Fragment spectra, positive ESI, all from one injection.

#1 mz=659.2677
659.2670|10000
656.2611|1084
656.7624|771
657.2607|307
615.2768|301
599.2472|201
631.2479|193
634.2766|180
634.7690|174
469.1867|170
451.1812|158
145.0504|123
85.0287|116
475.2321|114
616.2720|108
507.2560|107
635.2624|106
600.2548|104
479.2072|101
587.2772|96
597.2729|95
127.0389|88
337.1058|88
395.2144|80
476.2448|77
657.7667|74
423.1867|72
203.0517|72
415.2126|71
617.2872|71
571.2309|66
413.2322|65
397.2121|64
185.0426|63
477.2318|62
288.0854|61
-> Best ion formula, uncertain: C32H44NaO13+. This ion alone may not settle the call. tR 4.3 min.

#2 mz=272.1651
188.0706|10000 [C11H10NO2+ (C6H12 lost)]
272.1653|6650 [C17H22NO2+ precursor]
203.0948|2438 [C12H13NO2+•]
204.1044|609
258.0316|415
257.0640|286
245.0472|259
189.0730|248
197.0629|248
159.0675|227
222.7935|221
219.0698|210
-> Ion C17H22NO2+, likely [M+H]+ of C17H21NO2; structure open. (p = 0.86). tR 4.3 min.
Structure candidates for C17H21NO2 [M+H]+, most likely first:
  COc1cccc2c(=O)cc(CCC=C(C)C)n(C)c12 (in silico) (19%)
  not listed (81%)

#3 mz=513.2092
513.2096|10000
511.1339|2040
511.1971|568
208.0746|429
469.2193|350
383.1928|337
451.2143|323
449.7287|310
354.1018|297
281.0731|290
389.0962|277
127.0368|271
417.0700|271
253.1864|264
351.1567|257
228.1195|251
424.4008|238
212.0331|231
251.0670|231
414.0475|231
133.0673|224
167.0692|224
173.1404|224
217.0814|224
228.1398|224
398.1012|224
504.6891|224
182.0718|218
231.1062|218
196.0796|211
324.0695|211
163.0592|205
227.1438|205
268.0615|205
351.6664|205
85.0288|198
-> Best ion formula, uncertain: C26H34NaO9+. This ion alone may not settle the call. tR 4.4 min.

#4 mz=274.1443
256.1336|10000 [C16H18NO2+ (H2O lost)]
226.0888|2205
257.1366|2131
224.1073|1506 [C15H14NO+ (CH6O2 lost)]
241.1128|600
274.1426|582 [C16H20NO3+ precursor]
172.0739|508
198.0946|502
181.0885|496
202.0893|490
234.9510|490
177.0744|404
225.1116|386
188.0718|331
227.0913|331
214.0559|300
211.0623|269
185.0774|257
196.1121|245
205.0490|220
240.1066|214
258.1366|214
257.0647|208
176.0717|202
257.0076|202
263.0653|202
-> Ion C16H20NO3+, likely [M+H]+ of C16H19NO3; structure open. A better scan would help confirm this. (p = 0.76). tR 4.4 min.

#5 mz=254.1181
105.0337|10000 [C7H5O+]
254.1182|7222 [C16H16NO2+ precursor]
106.0360|1192
234.9475|756
226.0941|640
223.1060|567
105.0123|509
235.9466|480
213.9290|421
170.0902|407
221.0714|407
224.1076|392
235.0952|392
205.0390|378
121.0271|363
242.0797|363
171.0834|349
230.0007|349
99.9867|334
93.0653|320
237.1908|320
229.0811|305
210.1055|262
158.0596|247
198.9179|247
182.1163|233
250.9865|233
175.1250|218
169.9364|204
-> Best ion formula, uncertain: C16H16NO2+. (p = 0.83). tR 4.5 min.

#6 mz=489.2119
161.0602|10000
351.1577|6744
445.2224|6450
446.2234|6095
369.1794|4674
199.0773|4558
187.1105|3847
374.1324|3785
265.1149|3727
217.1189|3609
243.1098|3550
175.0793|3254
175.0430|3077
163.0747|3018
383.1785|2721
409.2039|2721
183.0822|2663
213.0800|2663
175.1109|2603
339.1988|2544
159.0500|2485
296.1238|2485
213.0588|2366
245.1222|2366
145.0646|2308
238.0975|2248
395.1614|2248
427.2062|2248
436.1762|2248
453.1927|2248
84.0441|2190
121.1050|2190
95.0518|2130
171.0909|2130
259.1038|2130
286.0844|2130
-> Mass differences fit CO2 to 445.2224. Fragments with one fitting formula: 84.0441 C4H6NO+. Possible markers: 84.0441 (glutamate or glutamine fragment). tR 4.5 min.

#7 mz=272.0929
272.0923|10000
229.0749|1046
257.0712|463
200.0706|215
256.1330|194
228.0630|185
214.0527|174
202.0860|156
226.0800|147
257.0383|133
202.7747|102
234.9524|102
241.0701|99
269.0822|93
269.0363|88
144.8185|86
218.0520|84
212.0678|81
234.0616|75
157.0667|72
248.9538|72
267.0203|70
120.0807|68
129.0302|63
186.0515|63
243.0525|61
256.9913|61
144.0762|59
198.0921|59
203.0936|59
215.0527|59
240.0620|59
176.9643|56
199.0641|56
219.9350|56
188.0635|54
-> Best ion formula, uncertain: C15H14NO4+. tR 4.5 min.

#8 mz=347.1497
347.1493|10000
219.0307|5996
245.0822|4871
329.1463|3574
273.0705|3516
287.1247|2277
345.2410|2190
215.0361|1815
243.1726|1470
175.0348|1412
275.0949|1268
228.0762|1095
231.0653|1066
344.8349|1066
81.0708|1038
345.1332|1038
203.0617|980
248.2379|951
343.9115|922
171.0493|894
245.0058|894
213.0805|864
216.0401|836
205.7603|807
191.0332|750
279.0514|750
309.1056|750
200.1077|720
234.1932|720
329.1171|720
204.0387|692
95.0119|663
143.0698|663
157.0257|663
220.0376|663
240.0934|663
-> Best ion formula, uncertain: C19H23O6+. tR 4.5 min.

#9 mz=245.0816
245.0814|10000 [C14H13O4+ precursor]
191.0342|779 [C10H7O4+ (C4H6 lost)]
217.0869|648 [C13H13O3+ (CO lost)]
147.0448|628 [C9H7O2+ (C5H6O2 lost)]
175.0391|616 [C10H7O3+ (C4H6O lost)]
203.0327|544
203.0706|344 [C12H11O3+ (C2H2O lost)]
189.0921|270 [C12H13O2+ (C2O2 lost)]
189.0562|211
135.0449|163 [C8H7O2+]
217.0474|153
229.0876|146
131.0512|145
199.0765|143 [C13H11O2+ (CH2O2 lost)]
190.0574|132
230.0517|117
188.0477|104 [C11H8O3+•]
161.0942|96
148.0512|90 [C9H8O2+•]
159.0437|89 [C10H7O2+ (C4H6O2 lost)]
216.0446|89
204.0717|82
202.0630|81 [C12H10O3+•]
187.0378|80
174.0285|76
171.0410|72
204.0421|70
222.2465|65
192.0392|63
143.0834|62
161.0574|62
179.0413|62
190.0968|62
163.0425|59
198.9964|58
210.1990|53
-> Ion C14H13O4+, likely [M+H]+ of C14H12O4; structure open. (p = 0.89). tR 4.6 min.

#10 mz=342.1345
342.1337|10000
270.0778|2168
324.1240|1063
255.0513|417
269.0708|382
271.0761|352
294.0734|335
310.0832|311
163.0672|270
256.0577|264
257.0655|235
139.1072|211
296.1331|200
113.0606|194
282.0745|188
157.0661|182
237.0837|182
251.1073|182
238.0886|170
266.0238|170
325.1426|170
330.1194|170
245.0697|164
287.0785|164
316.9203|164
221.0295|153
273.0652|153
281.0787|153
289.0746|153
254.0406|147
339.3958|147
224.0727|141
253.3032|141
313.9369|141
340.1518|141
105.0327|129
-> Ion C19H20NO5+, likely [M+H]+ of C19H19NO5; structure open. tR 4.6 min.

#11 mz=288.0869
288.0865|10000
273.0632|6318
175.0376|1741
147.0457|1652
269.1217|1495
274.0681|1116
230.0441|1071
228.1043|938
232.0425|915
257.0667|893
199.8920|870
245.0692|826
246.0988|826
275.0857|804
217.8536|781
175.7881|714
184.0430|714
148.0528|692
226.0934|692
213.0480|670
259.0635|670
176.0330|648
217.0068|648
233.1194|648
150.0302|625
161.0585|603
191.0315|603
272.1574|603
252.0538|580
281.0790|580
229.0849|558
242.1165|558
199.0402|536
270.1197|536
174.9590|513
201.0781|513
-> Best ion formula, uncertain: C15H14NO5+. A better scan would help confirm this. tR 4.6 min.

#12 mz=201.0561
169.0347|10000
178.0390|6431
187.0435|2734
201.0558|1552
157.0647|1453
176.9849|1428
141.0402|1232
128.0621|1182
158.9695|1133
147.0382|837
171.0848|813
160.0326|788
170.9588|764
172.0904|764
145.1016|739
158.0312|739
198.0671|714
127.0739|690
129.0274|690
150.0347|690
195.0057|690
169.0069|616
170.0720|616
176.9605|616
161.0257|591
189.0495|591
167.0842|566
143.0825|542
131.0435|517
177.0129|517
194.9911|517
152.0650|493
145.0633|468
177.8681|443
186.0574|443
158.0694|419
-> Best ion formula, uncertain: C12H9O3+. May be an in-source fragment. Some main peaks are unassigned, so the spectrum may be mixed. tR 4.6 min.

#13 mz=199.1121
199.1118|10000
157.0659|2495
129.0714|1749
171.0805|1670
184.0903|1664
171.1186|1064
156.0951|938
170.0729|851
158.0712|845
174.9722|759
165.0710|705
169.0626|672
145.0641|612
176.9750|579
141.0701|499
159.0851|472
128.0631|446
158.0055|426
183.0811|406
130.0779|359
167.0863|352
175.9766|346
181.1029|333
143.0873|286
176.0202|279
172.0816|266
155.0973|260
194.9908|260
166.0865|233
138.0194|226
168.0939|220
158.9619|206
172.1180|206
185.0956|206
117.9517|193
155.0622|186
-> The ion is C14H15O+. A better scan would help confirm this. tR 4.6 min.

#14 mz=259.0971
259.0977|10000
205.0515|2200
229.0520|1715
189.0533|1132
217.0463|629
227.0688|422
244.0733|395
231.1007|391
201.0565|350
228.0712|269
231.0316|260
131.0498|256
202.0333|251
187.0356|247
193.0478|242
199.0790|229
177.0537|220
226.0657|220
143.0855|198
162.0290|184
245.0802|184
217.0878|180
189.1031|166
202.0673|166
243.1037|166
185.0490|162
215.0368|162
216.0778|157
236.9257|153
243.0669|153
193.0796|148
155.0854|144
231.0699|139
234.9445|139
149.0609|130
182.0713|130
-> The ion is C15H15O4+. A better scan would help confirm this. tR 4.6 min.

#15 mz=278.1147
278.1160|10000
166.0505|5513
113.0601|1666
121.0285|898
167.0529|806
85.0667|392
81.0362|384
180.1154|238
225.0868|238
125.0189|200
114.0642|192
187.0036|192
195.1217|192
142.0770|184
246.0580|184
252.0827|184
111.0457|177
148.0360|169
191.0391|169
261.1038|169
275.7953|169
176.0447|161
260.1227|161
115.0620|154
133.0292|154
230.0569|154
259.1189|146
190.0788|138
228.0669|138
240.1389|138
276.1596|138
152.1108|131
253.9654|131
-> Candidate ion formulas, none certain: C13H16N3O4+ 0.31. Fragments with one fitting formula: 113.0601 C6H9O2+. tR 4.7 min.

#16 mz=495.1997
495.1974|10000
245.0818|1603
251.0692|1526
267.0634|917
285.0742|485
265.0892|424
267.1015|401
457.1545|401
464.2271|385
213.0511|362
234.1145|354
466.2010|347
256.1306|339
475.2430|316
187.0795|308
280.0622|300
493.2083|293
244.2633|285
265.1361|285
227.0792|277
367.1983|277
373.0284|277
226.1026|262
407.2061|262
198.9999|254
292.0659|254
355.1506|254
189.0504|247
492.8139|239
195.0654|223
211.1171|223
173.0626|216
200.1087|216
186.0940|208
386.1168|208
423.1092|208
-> Best ion formula, uncertain: C26H32NaO8+. tR 4.7 min.

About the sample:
Organism: Citrus sinensis
Instrument: maXis 4G
Preparation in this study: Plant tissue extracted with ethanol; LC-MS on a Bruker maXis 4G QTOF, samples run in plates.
Hlb disease rating: 4
Health: Sick
Genotype: rootstock: Sour Orange
Material: Roots
Strain: Parson Brown
Title: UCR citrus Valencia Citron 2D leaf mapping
